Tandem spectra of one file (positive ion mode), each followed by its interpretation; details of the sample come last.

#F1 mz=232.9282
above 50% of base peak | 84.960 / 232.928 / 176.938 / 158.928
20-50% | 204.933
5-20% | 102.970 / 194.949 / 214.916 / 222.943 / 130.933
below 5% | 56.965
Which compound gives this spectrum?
Likely inorganic or metal-containing ion. (p = 0.80). Retention time: 2.3 min.

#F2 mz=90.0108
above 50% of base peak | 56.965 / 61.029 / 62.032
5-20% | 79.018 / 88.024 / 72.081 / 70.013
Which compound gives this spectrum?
Unknown. Retention time: 1.2 min.

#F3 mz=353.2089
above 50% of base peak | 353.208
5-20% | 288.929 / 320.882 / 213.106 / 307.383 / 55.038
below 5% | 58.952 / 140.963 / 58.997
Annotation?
Tentative composition C18H34KO4+. This ion alone may not settle the call. Retention time: 5.7 min.

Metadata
Instrument: Q Exactive Plus
Study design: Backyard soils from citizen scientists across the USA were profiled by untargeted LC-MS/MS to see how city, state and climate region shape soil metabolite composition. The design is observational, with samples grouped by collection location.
State: CA
Material: backyard soil
Setting: city: Ladera Ranch
Extract: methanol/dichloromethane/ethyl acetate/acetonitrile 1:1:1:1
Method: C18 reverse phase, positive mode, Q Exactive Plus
Study: Universtiy of Oklahoma USA soils 2019
Keywords: soil, citizen science
MassIVE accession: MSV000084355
